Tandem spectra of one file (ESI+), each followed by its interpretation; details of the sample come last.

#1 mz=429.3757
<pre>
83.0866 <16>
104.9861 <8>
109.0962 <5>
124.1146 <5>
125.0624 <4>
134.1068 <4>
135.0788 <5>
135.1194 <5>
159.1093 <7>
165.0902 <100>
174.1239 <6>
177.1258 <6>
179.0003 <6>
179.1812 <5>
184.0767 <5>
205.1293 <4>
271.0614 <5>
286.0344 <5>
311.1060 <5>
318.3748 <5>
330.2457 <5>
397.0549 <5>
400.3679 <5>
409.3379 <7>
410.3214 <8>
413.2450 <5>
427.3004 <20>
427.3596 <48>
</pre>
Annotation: Ion formula C29H49O2+; adduct and structure open. This scan alone may not settle the call. Retention time: 10.9 min.
Peak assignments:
- 165.0902 C10H13O2+
- 83.0866 C6H11+

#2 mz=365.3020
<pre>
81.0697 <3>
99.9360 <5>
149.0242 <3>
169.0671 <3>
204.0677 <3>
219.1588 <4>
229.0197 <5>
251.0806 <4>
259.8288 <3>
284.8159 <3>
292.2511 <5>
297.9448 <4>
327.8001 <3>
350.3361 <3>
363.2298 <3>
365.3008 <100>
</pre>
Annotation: Ion formula C21H42NaO3+; adduct and structure open. Another ion of the same compound would help confirm this. Retention time: 11.0 min.

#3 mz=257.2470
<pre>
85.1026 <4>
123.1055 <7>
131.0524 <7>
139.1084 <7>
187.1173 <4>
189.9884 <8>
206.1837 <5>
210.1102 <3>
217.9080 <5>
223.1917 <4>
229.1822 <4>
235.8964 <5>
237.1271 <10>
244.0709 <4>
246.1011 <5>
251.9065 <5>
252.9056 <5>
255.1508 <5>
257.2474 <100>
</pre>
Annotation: Ion formula probably C16H33O2+. This scan alone may not settle the call. Retention time: 11.0 min.

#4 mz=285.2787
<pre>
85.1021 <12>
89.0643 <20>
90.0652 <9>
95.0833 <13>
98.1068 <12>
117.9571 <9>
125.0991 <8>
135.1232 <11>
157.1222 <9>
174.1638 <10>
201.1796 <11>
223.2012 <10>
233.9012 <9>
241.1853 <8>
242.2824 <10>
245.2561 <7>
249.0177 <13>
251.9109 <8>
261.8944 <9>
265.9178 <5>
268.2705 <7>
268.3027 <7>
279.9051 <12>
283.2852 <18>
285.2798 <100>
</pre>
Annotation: Ion formula probably C18H37O2+. This scan alone may not settle the call. Retention time: 11.0 min.

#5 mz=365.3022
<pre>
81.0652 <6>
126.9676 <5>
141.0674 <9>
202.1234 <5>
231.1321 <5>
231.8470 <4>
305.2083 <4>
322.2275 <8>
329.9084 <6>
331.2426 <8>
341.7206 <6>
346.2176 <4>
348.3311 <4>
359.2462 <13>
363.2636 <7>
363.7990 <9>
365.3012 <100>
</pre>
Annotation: Ion formula probably C21H42NaO3+. Another ion of the same compound would help confirm this. Retention time: 11.0 min.

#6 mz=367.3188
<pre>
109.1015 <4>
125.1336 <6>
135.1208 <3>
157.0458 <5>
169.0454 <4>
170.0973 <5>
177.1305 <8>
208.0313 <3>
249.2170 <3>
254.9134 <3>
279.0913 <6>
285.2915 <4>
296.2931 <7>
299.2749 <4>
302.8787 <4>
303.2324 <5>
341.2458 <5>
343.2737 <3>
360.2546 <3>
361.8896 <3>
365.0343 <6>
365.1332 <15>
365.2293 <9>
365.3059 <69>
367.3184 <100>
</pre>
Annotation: Ion formula probably C21H44NaO3+. This scan alone may not settle the call. Retention time: 11.0 min.

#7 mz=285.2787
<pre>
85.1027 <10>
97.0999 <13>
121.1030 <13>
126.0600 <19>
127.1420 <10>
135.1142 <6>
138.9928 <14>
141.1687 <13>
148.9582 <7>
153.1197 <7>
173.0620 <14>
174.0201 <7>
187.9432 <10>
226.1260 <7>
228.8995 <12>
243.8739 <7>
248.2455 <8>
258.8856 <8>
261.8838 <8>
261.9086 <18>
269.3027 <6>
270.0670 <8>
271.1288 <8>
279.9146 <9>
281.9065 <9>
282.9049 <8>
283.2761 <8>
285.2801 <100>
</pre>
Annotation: Ion formula probably C18H37O2+. Retention time: 11.0 min.

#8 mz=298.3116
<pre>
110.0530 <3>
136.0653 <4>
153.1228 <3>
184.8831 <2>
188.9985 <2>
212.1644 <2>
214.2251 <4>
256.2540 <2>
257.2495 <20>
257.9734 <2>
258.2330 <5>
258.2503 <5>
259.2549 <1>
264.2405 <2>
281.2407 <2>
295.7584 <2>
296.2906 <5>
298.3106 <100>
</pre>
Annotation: Ion formula probably C19H40NO+. Retention time: 11.0 min.

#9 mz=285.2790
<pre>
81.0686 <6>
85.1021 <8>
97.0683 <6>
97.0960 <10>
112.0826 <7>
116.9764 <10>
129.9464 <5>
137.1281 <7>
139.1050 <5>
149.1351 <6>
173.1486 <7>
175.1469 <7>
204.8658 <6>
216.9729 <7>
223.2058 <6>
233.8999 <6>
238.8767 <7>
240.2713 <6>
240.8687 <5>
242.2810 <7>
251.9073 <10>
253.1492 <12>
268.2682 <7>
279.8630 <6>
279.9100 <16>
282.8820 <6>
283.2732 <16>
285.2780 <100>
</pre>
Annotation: Ion formula probably C18H37O2+. Retention time: 11.0 min.

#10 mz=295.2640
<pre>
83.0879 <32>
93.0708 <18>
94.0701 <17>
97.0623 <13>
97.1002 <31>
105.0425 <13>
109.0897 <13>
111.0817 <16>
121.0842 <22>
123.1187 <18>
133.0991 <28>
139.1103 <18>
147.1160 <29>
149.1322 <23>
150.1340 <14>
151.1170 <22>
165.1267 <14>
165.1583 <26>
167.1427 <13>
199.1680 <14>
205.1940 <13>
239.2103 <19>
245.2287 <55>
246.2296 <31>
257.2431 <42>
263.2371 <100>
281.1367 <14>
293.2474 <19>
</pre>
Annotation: C19H35O2+; most likely C19H34O2 as [M+H]+. No structure assigned. Retention time: 11.1 min.

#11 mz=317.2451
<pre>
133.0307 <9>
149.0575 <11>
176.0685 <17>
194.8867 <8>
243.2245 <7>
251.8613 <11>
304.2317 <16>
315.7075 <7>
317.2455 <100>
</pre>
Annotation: Ion formula C19H34NaO2+; adduct and structure open. Another ion of the same compound would help confirm this. Retention time: 11.1 min.

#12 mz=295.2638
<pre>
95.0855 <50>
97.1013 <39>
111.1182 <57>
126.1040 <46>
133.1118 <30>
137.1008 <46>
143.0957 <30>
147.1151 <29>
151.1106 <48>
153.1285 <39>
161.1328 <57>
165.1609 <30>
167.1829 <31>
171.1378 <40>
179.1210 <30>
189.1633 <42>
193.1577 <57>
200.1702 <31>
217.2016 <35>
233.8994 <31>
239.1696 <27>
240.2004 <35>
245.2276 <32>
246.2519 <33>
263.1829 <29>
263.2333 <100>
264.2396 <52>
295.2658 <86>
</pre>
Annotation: Ion formula C19H35O2+; adduct and structure open. Some main peaks are unassigned, so the spectrum may be mixed. Retention time: 11.1 min.

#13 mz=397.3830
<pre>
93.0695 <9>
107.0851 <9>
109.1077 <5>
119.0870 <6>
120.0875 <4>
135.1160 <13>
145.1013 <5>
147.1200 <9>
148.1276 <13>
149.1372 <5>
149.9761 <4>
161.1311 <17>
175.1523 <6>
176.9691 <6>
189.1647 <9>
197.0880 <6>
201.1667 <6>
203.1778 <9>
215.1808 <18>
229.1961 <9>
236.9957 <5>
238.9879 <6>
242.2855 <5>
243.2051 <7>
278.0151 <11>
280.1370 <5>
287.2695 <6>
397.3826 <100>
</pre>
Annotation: Ion formula C29H49+; adduct and structure open. Retention time: 11.1 min.

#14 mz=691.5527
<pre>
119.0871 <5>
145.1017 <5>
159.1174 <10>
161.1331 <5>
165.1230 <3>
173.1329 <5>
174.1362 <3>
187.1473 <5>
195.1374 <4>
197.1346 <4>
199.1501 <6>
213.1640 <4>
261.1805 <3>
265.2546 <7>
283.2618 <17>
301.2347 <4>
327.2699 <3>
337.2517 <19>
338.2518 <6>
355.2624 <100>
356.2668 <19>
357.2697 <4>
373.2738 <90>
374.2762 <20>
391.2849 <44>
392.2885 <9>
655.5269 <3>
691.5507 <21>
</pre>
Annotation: Ion formula probably C42H75O7+. This scan alone may not settle the call. Retention time: 11.1 min.
Peak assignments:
- 691.5507 C42H75O7+ (precursor)
- 391.2849 C24H39O4+
- 373.2738 C24H37O3+
- 355.2624 C24H35O2+
- 337.2517 C24H33O+
- 283.2618 C18H35O2+
- 265.2546 C18H33O+
- 213.1640 C16H21+
- 187.1473 C14H19+
- 173.1329 C13H17+
- 161.1331 C12H17+
- 159.1174 C12H15+
- 145.1017 C11H13+

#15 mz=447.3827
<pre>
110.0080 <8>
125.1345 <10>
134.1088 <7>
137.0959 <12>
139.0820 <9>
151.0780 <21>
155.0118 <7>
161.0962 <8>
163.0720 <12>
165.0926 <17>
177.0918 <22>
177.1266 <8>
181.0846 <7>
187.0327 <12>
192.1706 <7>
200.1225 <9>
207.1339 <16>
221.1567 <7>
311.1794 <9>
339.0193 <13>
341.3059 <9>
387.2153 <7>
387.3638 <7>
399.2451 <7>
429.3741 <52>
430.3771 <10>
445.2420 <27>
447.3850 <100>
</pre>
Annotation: C29H51O3+; most likely C29H50O3 as [M+H]+. No structure assigned. Retention time: 11.2 min.

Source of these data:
Source: Mus musculus
Acquired on: maXis
Treatment: poly I:C, Streptococcus
Material: cecum
Title: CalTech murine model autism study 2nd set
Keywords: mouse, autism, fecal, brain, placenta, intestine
